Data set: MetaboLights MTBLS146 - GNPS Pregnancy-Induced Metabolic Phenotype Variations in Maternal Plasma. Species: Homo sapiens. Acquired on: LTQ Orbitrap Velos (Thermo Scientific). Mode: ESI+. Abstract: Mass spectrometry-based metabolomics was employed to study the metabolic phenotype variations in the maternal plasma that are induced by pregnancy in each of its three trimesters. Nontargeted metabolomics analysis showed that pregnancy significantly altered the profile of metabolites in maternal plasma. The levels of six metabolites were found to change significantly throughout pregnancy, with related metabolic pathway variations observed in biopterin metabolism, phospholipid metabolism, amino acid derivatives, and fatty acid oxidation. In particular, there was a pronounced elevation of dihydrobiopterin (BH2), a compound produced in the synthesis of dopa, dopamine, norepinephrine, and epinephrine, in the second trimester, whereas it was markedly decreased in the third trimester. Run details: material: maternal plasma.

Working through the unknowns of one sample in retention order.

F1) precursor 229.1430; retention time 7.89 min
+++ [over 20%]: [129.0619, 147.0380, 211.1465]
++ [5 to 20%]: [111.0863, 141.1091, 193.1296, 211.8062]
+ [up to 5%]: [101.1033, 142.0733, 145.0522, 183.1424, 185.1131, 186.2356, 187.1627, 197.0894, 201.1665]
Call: Tentative composition C12H21O4+. A better scan would help confirm this. Some main peaks are unassigned, so the spectrum may be mixed.

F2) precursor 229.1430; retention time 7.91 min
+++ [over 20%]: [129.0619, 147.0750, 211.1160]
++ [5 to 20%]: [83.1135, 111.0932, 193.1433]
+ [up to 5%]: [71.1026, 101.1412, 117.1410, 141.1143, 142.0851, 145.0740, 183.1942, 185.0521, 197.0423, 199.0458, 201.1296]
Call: Tentative composition C12H21O4+. A better scan would help confirm this. Some main peaks are unassigned, so the spectrum may be mixed.

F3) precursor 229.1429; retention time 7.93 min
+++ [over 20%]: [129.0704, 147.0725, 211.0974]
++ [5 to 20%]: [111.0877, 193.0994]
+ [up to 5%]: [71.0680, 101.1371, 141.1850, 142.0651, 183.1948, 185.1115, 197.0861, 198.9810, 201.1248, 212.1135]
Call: Tentative composition C12H21O4+. A better scan would help confirm this. Some main peaks are unassigned, so the spectrum may be mixed.

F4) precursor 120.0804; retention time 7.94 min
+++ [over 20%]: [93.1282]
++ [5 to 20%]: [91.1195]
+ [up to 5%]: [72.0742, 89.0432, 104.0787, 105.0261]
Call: Tentative composition C8H10N+. A better scan would help confirm this. Some main peaks are unassigned, so the spectrum may be mixed.

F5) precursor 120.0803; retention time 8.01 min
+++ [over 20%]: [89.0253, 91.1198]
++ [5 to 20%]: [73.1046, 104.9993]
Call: Tentative composition C8H10N+. A better scan would help confirm this. Some main peaks are unassigned, so the spectrum may be mixed.

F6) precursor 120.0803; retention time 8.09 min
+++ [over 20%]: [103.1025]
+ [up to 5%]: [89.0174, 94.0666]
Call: Tentative composition C8H10N+. A better scan would help confirm this. Some main peaks are unassigned, so the spectrum may be mixed.

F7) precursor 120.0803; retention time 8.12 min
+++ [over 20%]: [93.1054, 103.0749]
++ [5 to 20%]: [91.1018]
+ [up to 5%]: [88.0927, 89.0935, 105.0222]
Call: Tentative composition C8H10N+. A better scan would help confirm this. Some main peaks are unassigned, so the spectrum may be mixed.

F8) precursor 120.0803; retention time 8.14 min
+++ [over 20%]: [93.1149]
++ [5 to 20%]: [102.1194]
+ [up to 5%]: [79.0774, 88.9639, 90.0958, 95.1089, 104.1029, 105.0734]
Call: Tentative composition C8H10N+. A better scan would help confirm this. Some main peaks are unassigned, so the spectrum may be mixed.

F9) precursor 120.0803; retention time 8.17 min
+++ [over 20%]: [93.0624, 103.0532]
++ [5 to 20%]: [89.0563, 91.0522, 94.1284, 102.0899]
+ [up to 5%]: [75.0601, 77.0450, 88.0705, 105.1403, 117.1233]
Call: Tentative composition C8H10N+. A better scan would help confirm this. Some main peaks are unassigned, so the spectrum may be mixed.

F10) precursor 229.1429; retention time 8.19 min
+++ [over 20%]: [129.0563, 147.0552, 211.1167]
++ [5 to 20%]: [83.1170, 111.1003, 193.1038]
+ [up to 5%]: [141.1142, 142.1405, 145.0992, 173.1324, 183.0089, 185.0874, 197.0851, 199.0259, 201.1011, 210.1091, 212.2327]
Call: Ion formula C12H21O4+; adduct and structure open. A better scan would help confirm this. Some main peaks are unassigned, so the spectrum may be mixed.

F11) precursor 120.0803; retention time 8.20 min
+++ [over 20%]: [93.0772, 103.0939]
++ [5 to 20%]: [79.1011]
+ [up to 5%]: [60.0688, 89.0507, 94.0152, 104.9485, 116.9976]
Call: Tentative composition C8H10N+. A better scan would help confirm this. Some main peaks are unassigned, so the spectrum may be mixed.

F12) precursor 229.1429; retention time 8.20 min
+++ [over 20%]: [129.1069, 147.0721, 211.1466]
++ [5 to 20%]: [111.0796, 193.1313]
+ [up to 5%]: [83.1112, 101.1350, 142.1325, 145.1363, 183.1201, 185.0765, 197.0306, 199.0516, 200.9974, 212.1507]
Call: Tentative composition C12H21O4+. A better scan would help confirm this. Some main peaks are unassigned, so the spectrum may be mixed.

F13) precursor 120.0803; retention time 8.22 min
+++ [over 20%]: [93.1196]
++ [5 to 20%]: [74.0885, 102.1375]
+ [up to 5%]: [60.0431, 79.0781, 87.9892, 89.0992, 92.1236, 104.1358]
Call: Tentative composition C8H10N+. A better scan would help confirm this. Some main peaks are unassigned, so the spectrum may be mixed.

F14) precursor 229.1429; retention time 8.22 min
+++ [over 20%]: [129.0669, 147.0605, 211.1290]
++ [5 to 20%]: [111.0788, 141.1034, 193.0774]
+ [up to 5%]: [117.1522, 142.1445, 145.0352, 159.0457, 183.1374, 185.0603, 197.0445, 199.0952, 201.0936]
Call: Tentative composition C12H21O4+. A better scan would help confirm this.

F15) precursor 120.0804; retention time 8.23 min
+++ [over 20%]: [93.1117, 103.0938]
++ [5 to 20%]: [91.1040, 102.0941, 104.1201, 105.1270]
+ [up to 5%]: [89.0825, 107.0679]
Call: Tentative composition C8H10N+. A better scan would help confirm this. Some main peaks are unassigned, so the spectrum may be mixed.
